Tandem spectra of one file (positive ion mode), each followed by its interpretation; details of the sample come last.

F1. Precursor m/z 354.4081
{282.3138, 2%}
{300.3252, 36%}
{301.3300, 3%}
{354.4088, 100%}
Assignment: Best ion formula, uncertain: C24H52N+. A better scan would help confirm this. RT = 11.0 min

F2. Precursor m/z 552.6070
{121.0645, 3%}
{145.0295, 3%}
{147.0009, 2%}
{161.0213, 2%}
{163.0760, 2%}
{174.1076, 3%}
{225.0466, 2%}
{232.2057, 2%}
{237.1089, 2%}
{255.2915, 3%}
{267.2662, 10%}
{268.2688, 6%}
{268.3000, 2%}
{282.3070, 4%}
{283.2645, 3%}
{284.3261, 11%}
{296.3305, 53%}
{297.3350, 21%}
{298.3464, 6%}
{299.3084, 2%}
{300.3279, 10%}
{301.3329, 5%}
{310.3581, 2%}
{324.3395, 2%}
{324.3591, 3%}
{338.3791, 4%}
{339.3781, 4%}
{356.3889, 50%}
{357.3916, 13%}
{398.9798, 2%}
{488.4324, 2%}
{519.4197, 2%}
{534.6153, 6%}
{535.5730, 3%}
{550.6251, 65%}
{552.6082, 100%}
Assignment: Best ion formula, uncertain: C37H78NO+. RT = 11.0 min

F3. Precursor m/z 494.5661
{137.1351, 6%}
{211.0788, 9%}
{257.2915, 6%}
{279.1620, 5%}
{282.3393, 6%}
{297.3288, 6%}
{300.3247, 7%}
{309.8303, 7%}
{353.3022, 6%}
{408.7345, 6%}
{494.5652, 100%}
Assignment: Best ion formula, uncertain: C34H72N+. A better scan would help confirm this. RT = 11.3 min

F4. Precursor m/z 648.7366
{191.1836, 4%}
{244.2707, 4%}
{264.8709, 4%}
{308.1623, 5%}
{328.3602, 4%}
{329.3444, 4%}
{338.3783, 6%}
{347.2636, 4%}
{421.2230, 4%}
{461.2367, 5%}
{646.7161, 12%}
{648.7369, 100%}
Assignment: Best ion formula, uncertain: C45H94N+. RT = 11.4 min

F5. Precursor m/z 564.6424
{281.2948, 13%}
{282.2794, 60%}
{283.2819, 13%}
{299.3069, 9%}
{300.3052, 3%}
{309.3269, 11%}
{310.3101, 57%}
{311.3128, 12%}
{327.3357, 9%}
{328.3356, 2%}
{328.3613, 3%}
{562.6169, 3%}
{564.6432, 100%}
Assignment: Best ion formula, uncertain: C39H82N+. A better scan would help confirm this. Some main peaks are unassigned, so the spectrum may be mixed. RT = 11.4 min

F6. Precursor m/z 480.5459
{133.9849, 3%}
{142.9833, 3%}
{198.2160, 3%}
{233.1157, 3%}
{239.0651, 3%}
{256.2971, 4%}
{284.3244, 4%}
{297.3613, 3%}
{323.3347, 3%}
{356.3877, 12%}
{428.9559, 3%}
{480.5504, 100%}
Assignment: Best ion formula, uncertain: C33H70N+. A better scan would help confirm this. RT = 11.5 min

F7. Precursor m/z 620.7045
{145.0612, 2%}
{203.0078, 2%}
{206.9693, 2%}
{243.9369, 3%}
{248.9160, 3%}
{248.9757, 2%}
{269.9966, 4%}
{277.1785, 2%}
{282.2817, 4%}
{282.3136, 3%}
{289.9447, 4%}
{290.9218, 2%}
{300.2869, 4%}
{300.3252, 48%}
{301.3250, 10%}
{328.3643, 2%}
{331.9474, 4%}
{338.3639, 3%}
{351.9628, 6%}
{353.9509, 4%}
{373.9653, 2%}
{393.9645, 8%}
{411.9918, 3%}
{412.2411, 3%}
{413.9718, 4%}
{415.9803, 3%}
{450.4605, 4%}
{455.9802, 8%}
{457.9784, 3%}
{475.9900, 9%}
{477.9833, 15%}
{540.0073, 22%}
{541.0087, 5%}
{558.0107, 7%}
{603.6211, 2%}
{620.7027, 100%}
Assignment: Reads as inorganic or metal-containing ion. A better scan would help confirm this. Confidence 0.78. RT = 11.5 min

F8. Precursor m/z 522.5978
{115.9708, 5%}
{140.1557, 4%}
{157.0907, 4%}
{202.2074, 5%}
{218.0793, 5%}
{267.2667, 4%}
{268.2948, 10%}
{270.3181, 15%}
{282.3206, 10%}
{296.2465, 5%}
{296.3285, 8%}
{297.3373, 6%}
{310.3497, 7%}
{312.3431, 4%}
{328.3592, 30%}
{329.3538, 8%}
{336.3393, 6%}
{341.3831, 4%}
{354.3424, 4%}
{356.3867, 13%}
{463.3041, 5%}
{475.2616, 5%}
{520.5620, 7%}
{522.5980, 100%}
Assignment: Best ion formula, uncertain: C36H76N+. A better scan would help confirm this. RT = 11.5 min

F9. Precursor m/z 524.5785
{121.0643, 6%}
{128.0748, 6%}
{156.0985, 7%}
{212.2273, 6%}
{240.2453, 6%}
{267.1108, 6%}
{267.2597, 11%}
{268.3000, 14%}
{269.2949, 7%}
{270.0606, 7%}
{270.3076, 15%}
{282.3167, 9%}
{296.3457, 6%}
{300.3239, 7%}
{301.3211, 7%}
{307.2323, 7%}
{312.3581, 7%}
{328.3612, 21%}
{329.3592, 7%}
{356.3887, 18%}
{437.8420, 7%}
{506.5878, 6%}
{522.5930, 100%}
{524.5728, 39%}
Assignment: Best ion formula, uncertain: C35H74NO+. A better scan would help confirm this. RT = 11.6 min

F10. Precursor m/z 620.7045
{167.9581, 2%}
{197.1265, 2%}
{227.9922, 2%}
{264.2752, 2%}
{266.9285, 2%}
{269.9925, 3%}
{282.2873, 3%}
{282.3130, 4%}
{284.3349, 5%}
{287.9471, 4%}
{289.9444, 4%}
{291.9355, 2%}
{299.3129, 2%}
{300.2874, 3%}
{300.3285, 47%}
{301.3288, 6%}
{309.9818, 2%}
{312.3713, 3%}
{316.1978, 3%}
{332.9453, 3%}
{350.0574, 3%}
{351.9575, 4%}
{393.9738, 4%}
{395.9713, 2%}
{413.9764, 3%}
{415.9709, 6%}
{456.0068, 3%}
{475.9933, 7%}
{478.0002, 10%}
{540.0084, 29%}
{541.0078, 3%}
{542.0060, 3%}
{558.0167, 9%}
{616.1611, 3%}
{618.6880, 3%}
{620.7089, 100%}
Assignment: Reads as inorganic or metal-containing ion. A better scan would help confirm this. Confidence 0.78. RT = 12.0 min

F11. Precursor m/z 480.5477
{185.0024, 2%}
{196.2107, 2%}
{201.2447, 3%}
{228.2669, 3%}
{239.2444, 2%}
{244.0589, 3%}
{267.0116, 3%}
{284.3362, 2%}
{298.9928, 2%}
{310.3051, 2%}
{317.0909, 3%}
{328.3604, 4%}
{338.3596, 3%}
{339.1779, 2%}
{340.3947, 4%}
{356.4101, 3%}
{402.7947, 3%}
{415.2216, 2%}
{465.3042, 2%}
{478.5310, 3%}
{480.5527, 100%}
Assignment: Best ion formula, uncertain: C33H70N+. A better scan would help confirm this. RT = 12.0 min

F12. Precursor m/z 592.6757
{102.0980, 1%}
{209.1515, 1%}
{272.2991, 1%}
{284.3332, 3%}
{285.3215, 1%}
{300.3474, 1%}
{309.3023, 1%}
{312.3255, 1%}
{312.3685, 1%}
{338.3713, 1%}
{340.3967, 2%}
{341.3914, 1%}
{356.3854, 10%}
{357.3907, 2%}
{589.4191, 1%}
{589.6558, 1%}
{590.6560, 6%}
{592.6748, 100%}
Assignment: Composition C41H86N+; not identified further. A better scan would help confirm this. RT = 12.1 min

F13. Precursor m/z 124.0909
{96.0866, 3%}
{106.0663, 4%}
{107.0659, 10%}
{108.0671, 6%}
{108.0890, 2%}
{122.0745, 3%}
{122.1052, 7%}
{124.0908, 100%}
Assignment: Neutral losses: NH3 to 107.0659. Formula: undetermined. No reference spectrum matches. RT = 12.2 min

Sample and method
Organisms in the study include: Trachymyrmex septentrionalis, Trichoderma sp. JKS1884
Instrument: maXis
Study design: Fungus gardens of the fungus-growing ant Trachymyrmex septentrionalis were treated with Trichoderma sp. JKS1884 or PBS control or left untreated (dry), with or without ants. Fungus garden and ant extracts were sampled at day 0, 2 and 4 to follow metabolite changes during colonization.
Time: day 0
Extract: dichloromethane:methanol 2:1
Material: ants
Treatment: Trichoderma sp. JKS1884
Title: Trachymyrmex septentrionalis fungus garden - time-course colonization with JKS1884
